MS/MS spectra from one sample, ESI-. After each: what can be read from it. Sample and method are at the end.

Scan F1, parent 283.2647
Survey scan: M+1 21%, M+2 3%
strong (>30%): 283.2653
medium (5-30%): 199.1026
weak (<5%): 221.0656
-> The ion is C18H35O2-. A better scan would help confirm this. It comes off at 9.9 min.

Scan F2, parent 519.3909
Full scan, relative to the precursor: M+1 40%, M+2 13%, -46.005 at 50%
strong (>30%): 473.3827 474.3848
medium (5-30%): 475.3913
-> Best ion formula, uncertain: C28H55O8-. A better scan would help confirm this. It comes off at 9.9 min.

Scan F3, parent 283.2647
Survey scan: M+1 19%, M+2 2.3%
strong (>30%): 283.2646 [C18H35O2- (precursor)]
weak (<5%): 265.2529 [C18H33O- (loss of H2O)] 178.8973
-> C18H35O2-; most likely C18H36O2 as [M-H]-. No structure assigned. A better scan would help confirm this. It comes off at 10.0 min.

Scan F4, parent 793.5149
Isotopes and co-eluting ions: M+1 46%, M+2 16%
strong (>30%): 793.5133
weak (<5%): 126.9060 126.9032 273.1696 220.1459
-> Best ion formula, uncertain: C41H77O12S-. A better scan would help confirm this. It comes off at 10.0 min.

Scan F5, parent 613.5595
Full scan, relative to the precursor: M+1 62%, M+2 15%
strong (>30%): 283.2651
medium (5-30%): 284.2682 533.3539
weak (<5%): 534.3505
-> Tentative formulas, best first: C41H73O3- (score 0.38, explains 45%). It comes off at 10.0 min.

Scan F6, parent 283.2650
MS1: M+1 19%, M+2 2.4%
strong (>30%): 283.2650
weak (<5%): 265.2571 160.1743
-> The ion is C18H35O2-. A better scan would help confirm this. It comes off at 10.0 min.

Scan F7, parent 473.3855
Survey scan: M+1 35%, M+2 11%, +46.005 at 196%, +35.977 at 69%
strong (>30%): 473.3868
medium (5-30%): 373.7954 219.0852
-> Best ion formula, uncertain: C27H53O6-. This ion alone may not settle the call. It comes off at 10.0 min.

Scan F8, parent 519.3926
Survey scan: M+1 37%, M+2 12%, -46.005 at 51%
strong (>30%): 473.3856 [C27H53O6- (loss of CH2O2)] 474.3855
medium (5-30%): 459.3284
-> Best ion formula, uncertain: C28H55O8-. It comes off at 10.0 min.

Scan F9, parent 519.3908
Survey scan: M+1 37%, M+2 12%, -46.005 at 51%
strong (>30%): 473.3860 [C27H53O6- (loss of CH2O2)]
medium (5-30%): 474.3882
-> Best ion formula, uncertain: C28H55O8-. It comes off at 10.0 min.

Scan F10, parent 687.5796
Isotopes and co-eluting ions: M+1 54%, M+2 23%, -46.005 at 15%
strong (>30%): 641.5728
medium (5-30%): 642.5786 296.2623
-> Reads as inorganic or metal-containing ion. It comes off at 10.1 min.

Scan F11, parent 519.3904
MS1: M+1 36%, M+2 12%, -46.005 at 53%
strong (>30%): 473.3835 [C27H53O6- (loss of CH2O2)]
medium (5-30%): 474.3897 475.3851
-> Best ion formula, uncertain: C28H55O8-. It comes off at 10.2 min.

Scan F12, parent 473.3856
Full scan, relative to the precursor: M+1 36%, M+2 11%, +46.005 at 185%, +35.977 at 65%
strong (>30%): 473.3864 [C27H53O6- (precursor)]
medium (5-30%): 457.3519 [C26H49O6- (loss of CH4)] 219.0863
-> Best ion formula, uncertain: C27H53O6-. This ion alone may not settle the call. It comes off at 10.2 min.

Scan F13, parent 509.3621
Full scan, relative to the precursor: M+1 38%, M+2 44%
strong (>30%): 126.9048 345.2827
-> Best ion formula, uncertain: C27H54ClO6-. This ion alone may not settle the call. Some main peaks are unassigned, so the spectrum may be mixed. It comes off at 10.2 min.

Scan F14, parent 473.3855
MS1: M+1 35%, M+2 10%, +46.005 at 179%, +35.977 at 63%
strong (>30%): 473.3859 [C27H53O6- (precursor)]
medium (5-30%): 219.0884 [C9H15O6-] 457.3596
-> Best ion formula, uncertain: C27H53O6-. A better scan would help confirm this. It comes off at 10.3 min.

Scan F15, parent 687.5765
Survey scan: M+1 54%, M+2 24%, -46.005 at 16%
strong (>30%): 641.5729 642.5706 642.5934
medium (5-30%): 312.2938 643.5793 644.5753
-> Reads as inorganic or metal-containing ion. It comes off at 10.3 min.

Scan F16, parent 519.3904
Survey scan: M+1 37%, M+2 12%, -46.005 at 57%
strong (>30%): 473.3853 [C27H53O6- (loss of CH2O2)] 474.3891
medium (5-30%): 475.3933
-> The ion is C28H55O8-. A better scan would help confirm this. It comes off at 10.3 min.

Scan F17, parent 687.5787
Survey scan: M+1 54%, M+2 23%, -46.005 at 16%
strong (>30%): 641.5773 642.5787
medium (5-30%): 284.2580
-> Reads as inorganic or metal-containing ion. It comes off at 10.4 min.

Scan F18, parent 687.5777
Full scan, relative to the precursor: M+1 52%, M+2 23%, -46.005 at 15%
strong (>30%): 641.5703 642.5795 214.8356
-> Reads as inorganic or metal-containing ion. It comes off at 10.4 min.

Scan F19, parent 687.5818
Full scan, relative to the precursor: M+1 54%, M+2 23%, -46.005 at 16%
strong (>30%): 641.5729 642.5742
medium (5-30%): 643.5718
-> Reads as inorganic or metal-containing ion. It comes off at 10.5 min.

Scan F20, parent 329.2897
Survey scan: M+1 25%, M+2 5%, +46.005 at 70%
strong (>30%): 329.2888 [C20H41OS- (precursor)]
medium (5-30%): 313.2577 [C19H37OS- (loss of CH4)] 311.2779 [C20H39S- (loss of H2O)] 283.2648
weak (<5%): 312.2820 314.2637 295.2482 283.2537
-> Best ion formula, uncertain: C20H41OS-. A better scan would help confirm this. It comes off at 10.5 min.

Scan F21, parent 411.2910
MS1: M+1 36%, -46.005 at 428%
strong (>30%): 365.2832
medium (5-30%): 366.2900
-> The ion is C27H39O3-. A better scan would help confirm this. It comes off at 10.6 min.

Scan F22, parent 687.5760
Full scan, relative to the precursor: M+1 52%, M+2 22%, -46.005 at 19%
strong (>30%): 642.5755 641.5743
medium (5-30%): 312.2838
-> Best ion formula, uncertain: C40H79O8-. A better scan would help confirm this. It comes off at 10.6 min.

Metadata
Organism: Asparagopsis taxiformis
Mass spectrometer: Bruker timsTOF
Time: Summer
Sampling year: 2022
Extract: crude extract
Material: gametophyte thalli
Sample: temp: 24
Project: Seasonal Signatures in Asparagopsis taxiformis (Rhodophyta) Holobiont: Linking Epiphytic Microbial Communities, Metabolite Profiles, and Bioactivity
